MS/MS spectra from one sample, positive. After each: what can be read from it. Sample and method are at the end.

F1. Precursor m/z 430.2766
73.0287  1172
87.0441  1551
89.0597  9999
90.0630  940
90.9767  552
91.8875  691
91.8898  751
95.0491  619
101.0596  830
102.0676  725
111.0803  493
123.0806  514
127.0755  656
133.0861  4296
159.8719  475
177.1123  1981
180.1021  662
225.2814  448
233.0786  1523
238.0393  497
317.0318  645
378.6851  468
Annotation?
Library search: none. Formula: undetermined. Small ions: 133.0861 C6H13O3+, 127.0755 C7H11O2+, 123.0806 C8H11O+, 101.0596 C5H9O2+, 95.0491 C6H7O+, 89.0597 C4H9O2+, 87.0441 C4H7O2+, 73.0287 C3H5O2+. Retention time: 3.2 min.

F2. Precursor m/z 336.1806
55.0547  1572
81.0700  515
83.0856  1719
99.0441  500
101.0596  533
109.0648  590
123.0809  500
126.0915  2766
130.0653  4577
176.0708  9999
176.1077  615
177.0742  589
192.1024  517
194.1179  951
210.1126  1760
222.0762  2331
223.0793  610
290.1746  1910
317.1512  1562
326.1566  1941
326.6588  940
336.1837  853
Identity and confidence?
Composition C18H26NO5+; not identified further. A better scan would help confirm this. (p = 0.93). Retention time: 3.4 min.
Peaks:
  336.1837 C18H26NO5+ (precursor)
  290.1746 C17H24NO3+
  222.0762 C11H12NO4+
  210.1126 C11H16NO3+
  194.1179 C11H16NO2+
  192.1024 C11H14NO2+
  176.1077 C11H14NO+
  176.0708 C10H10NO2+
  130.0653 C9H8N+
  126.0915 C7H12NO+
  123.0809 C8H11O+
  109.0648 C7H9O+
  101.0596 C5H9O2+
  99.0441 C5H7O2+
  83.0856 C6H11+
  81.0700 C6H9+
  55.0547 C4H7+

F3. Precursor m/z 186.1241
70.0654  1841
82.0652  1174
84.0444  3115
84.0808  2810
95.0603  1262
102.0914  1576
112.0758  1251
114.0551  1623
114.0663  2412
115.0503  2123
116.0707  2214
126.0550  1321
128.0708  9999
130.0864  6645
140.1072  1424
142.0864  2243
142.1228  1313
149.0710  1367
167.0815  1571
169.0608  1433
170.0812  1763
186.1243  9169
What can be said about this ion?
Tentative composition C8H16N3O2+. Another ion of the same compound would help confirm this. (p = 0.73). Retention time: 0.4 min.
Peaks:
  186.1243 C8H16N3O2+ (precursor)
  142.0864 C7H12NO2+
  130.0864 C6H12NO2+
  128.0708 C6H10NO2+
  126.0550 C6H8NO2+
  116.0707 C5H10NO2+
  115.0503 C4H7N2O2+
  114.0663 C4H8N3O+
  114.0551 C5H8NO2+
  112.0758 C6H10NO+
  102.0914 C5H12NO+
  95.0603 C5H7N2+
  84.0808 C5H10N+
  84.0444 C4H6NO+
  82.0652 C5H8N+
  70.0654 C4H8N+

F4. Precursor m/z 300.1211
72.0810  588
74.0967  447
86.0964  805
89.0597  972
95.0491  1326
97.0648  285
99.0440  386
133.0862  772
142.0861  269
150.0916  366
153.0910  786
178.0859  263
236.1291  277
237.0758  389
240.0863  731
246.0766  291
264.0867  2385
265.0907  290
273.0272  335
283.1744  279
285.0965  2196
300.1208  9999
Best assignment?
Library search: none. Formula: undetermined. Small ions: 150.0916 C9H12NO+, 142.0861 C7H12NO2+, 133.0862 C6H13O3+, 99.0440 C5H7O2+, 97.0648 C6H9O+, 95.0491 C6H7O+, 89.0597 C4H9O2+, 86.0964 C5H12N+, 74.0967 C4H12N+, 72.0810 C4H10N+. Retention time: 2.3 min.

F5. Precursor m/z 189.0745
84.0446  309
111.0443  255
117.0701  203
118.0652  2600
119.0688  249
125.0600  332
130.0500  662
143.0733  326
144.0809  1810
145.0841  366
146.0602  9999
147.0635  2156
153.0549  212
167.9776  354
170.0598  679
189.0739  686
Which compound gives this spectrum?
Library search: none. Formula: undetermined. Small ions: 130.0500 C5H8NO3+. Retention time: 1.0 min.

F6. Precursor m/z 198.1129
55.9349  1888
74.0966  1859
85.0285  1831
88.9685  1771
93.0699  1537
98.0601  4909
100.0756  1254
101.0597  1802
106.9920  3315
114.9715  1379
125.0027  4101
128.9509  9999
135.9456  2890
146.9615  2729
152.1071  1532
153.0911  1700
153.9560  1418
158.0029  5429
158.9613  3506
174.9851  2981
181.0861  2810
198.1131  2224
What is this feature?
Composition C10H16NO3+; not identified further. A better scan would help confirm this. Some main peaks are unassigned, so the spectrum may be mixed. Retention time: 1.6 min.

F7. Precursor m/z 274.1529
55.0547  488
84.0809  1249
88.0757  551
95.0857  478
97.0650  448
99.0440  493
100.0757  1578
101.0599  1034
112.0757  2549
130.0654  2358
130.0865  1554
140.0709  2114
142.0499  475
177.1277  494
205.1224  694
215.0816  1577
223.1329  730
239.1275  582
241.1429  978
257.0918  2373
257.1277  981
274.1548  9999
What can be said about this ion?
Tentative composition C15H20N3O2+. (p = 0.68). Retention time: 2.5 min.
Peaks:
  274.1548 C15H20N3O2+ (precursor)
  257.1277 C15H17N2O2+
  215.0816 C12H11N2O2+
  205.1224 C13H17O2+
  177.1277 C12H17O+
  140.0709 C7H10NO2+
  130.0865 C6H12NO2+
  130.0654 C9H8N+
  112.0757 C6H10NO+
  101.0599 C5H9O2+
  100.0757 C5H10NO+
  99.0440 C5H7O2+
  97.0650 C6H9O+
  95.0857 C7H11+
  88.0757 C4H10NO+
  84.0809 C5H10N+
  55.0547 C4H7+

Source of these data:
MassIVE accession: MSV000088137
